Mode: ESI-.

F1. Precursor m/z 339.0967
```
79.9570   20
123.0447   28 (C7H7O2-)
136.9321   8
159.0560   14 (C9H7N2O-)
211.0875   8 (C13H11N2O-)
226.0743   17 (C13H10N2O2-•)
239.0824   97 (C14H11N2O2-)
240.0860   11
253.0985   11 (C15H13N2O2- (loss of CH3NaO3))
254.1060   74 (C15H14N2O2-•)
255.1100   10
262.0722   100 (C13H12NO5- (loss of C3H4NNa))
263.0757   10
277.0957   30 (C15H14N2NaO2- (loss of CH2O3))
```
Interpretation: Likely formula C16H18N2O5 ([M+Na-2H]-, ion C16H16N2NaO5-). This ion alone may not settle the call. Energy setting: 50.

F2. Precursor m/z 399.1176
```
313.1195   4
331.1299   18 (C17H19N2O5- (loss of CHNaO2))
332.1336   3
335.1014   4
353.1116   100 (C17H18N2NaO5- (loss of CH2O2))
354.1148   16
399.1170   18 (precursor)
```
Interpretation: Ion formula probably C18H20N2NaO7-. This ion alone may not settle the call. Energy setting: 10.

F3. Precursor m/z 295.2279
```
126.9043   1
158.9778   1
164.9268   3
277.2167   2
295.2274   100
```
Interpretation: The ion is C18H31O3-. Energy setting: 10.

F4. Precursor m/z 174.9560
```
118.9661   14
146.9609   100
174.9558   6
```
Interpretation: Likely calcium adduct ion: CaC3H3O6-. Energy setting: 20.

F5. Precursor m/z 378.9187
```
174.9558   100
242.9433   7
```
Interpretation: Reads as inorganic or metal-containing ion. Energy setting: 25.

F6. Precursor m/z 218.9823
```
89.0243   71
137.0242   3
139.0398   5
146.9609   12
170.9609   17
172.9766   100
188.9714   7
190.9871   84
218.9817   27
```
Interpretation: Reads as inorganic or metal-containing ion. Energy setting: 20.

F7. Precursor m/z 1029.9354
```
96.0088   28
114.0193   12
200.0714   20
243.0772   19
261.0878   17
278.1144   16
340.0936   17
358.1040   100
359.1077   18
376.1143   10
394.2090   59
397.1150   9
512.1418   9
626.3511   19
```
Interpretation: Low-mass fragments fit 114.0193 C4H4NO3-, 96.0088 C4H2NO2-. Formula: undetermined. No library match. Energy setting: 30.

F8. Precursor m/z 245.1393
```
59.0135   1 (C2H3O2-)
176.9597   1
178.0502   1
227.1284   4 (C12H19O4- (loss of H2O))
245.1390   100 (precursor)
```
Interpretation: Likely formula C12H22O5 ([M-H]-, ion C12H21O5-). Energy setting: 10.
Chance of each structure for C12H22O5 [M-H]-: 4,5-dihydroxy-4-(2-hydroxyethyl)decanedial, O=CCCCCC(O)C(O)(CCO)CCC=O: 0.18 | 5-hydroxydodecanedioic acid, O=C(O)CCCCCCC(O)CCCC(=O)O: 0.06 | 6-hydroxydodecanedioic acid, O=C(O)CCCCCC(O)CCCCC(=O)O: 0.05 | other: 0.71

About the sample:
Source given for the study: Homo sapiens
Study: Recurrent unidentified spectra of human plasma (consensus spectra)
